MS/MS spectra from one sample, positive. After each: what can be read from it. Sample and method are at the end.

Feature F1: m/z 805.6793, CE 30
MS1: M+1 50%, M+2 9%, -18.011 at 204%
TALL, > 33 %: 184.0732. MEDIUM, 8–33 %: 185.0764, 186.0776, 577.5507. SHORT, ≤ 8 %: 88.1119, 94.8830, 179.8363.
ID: Best ion formula, uncertain: C45H94N2O7P+. tR 16.4 min.
Peaks:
- 184.0732 C5H15NO4P+
- 88.1119 C5H14N+

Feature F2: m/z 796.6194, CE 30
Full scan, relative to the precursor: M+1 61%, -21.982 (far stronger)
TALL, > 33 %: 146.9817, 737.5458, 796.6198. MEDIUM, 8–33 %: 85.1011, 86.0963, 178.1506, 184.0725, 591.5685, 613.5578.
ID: Best ion formula, uncertain: C44H88NNaO7P+. Class: Glycerophospholipids. tR 16.4 min.
Peaks:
- 796.6198 C44H88NNaO7P+ (precursor)
- 737.5458 C41H79NaO7P+ (loss of C3H9N)
- 146.9817 C2H5NaO4P+
- 86.0963 C5H12N+
- 85.1011 C6H13+

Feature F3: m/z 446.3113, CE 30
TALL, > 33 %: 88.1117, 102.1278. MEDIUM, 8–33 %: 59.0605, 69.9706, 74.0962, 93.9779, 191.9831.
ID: Low-mass fragments fit 102.1278 C6H16N+, 88.1117 C5H14N+, 74.0962 C4H12N+, 59.0605 C2H7N2+. The spectrum may be mixed. tR 16.4 min.

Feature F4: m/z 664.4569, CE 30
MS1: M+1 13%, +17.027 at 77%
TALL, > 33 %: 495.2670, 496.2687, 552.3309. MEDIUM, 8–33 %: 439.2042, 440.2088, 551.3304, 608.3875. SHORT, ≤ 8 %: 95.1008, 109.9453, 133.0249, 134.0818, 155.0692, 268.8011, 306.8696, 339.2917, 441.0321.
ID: Composition C42H64O4P+; not identified further. What was isolated is the M+1 isotope of that ion. tR 16.4 min.

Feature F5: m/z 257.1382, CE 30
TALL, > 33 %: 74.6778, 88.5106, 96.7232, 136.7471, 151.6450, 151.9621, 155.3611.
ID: Best ion formula, uncertain: C13H21O5+. Another ion of the same compound would help confirm this. Some main peaks are unassigned, so the spectrum may be mixed. The spectrum may be mixed. tR 16.4 min.

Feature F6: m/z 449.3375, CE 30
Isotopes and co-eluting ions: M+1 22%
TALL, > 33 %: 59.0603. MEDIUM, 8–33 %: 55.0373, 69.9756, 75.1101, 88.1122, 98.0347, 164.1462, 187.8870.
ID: Ranked ion formulas (unconfirmed): C26H45N2O4+ (score 0.54, explains 42%). If right, neutral C26H44N2O4, [M+H]+. Assuming C26H45N2O4+: fragment formulas: 88.1122 C5H14N+, 59.0603 C2H7N2+. tR 16.4 min.

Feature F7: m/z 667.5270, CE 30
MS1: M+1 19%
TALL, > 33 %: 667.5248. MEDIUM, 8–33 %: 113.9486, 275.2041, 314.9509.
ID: Composition C41H72NaO5+; not identified further. Another ion of the same compound would help confirm this. tR 16.4 min.

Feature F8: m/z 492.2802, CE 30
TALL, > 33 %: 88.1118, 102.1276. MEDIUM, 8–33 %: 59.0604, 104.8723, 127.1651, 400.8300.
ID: Low-mass fragments fit 102.1276 C6H16N+, 88.1118 C5H14N+, 59.0604 C2H7N2+. The spectrum may be mixed. tR 16.4 min.

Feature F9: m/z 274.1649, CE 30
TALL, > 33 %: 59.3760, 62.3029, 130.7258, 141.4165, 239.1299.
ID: Composition C13H24NO5+; not identified further. A better scan would help confirm this. The spectrum may be mixed. tR 16.4 min.

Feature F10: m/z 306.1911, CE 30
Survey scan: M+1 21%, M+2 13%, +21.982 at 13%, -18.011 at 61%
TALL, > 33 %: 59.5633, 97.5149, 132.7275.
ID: Best ion formula, uncertain: C14H28NO6+. A better scan would help confirm this. Some main peaks are unassigned, so the spectrum may be mixed. tR 16.4 min.

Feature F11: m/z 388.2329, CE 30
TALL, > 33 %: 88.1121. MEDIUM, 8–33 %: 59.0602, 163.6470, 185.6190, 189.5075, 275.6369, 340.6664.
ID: Best ion formula, uncertain: C19H34NO7+. Another ion of the same compound would help confirm this. Some main peaks are unassigned, so the spectrum may be mixed. The spectrum may be mixed. tR 16.4 min.

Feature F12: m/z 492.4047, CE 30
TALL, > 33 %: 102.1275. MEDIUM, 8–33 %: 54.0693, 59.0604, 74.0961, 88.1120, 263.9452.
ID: Best ion formula, uncertain: C30H54NO4+. The spectrum may be mixed. tR 16.4 min.
Peaks:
- 102.1275 C6H16N+
- 88.1120 C5H14N+
- 74.0961 C4H12N+

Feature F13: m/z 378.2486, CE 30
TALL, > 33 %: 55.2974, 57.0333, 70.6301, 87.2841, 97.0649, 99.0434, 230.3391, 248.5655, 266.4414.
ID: Composition C18H36NO7+; not identified further. Some main peaks are unassigned, so the spectrum may be mixed. The spectrum may be mixed. tR 16.4 min.

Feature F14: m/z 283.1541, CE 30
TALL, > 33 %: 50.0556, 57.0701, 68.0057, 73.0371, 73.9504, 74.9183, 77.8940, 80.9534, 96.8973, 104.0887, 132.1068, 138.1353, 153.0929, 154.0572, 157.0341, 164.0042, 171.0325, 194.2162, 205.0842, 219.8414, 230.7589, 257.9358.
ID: Best ion formula, uncertain: C15H23O5+. Another ion of the same compound would help confirm this. Some main peaks are unassigned, so the spectrum may be mixed. The spectrum may be mixed. tR 16.4 min.

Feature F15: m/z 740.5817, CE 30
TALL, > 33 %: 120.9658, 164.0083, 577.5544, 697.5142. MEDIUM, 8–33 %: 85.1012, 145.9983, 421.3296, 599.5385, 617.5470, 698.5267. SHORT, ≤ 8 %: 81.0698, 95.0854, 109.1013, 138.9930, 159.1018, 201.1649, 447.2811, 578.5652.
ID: Low-mass fragments fit 85.1012 C6H13+, 81.0698 C6H9+. The spectrum may be mixed. tR 16.4 min.

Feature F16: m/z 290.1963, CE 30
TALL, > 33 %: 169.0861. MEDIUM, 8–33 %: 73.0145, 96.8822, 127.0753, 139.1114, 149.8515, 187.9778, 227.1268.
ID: Best ion formula, uncertain: C14H28NO5+. This spectrum alone may not be enough to confirm it. Some main peaks are unassigned, so the spectrum may be mixed. The spectrum may be mixed. tR 16.4 min.

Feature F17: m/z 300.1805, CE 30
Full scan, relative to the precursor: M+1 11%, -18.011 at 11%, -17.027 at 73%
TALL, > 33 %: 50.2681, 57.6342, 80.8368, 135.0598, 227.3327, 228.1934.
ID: Best ion formula, uncertain: C15H26NO5+. A better scan would help confirm this. Some main peaks are unassigned, so the spectrum may be mixed. tR 16.4 min.

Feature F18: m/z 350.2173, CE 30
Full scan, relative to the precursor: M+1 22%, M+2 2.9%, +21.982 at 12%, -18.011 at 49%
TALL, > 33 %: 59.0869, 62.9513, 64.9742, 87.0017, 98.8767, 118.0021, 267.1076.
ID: Best ion formula, uncertain: C16H32NO7+. A better scan would help confirm this. Some main peaks are unassigned, so the spectrum may be mixed. tR 16.5 min.

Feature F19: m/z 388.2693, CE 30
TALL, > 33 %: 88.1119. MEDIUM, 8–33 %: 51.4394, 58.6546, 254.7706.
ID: Best ion formula, uncertain: C20H38NO6+. Another ion of the same compound would help confirm this. The spectrum may be mixed. tR 16.5 min.
Peaks:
- 88.1119 C5H14N+

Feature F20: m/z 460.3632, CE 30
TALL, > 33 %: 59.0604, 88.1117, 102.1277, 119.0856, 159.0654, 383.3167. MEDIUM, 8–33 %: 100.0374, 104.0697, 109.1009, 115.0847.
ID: Best ion formula, uncertain: C25H50NO6+. The spectrum may be mixed. tR 16.5 min.
Peaks:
- 159.0654 C7H11O4+
- 119.0856 C9H11+
- 109.1009 C8H13+

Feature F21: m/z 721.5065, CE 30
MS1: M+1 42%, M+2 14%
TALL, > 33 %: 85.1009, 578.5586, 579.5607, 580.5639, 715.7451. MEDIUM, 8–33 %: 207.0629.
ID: Best ion formula, uncertain: C44H70N2O4P+. Another ion of the same compound would help confirm this. Some main peaks are unassigned, so the spectrum may be mixed. tR 16.5 min.

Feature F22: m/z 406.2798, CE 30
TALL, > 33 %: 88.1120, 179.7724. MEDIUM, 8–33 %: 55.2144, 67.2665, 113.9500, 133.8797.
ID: Best ion formula, uncertain: C20H40NO7+. A better scan would help confirm this. Some main peaks are unassigned, so the spectrum may be mixed. The spectrum may be mixed. tR 16.5 min.

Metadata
Organism: Caenorhabditis elegans
MS platform: Thermo Orbitrap ID-X Tribrid
Time: day 1 adult
Material: whole worms (day 1 adults)
Medium: NGM plates with OP50, 51 mM NaCl
Method: positive mode lipidomics, C18
Genotype: osm-8(dr170) mutant
Sample metadata: sample source: C.Elegans tissue
Title: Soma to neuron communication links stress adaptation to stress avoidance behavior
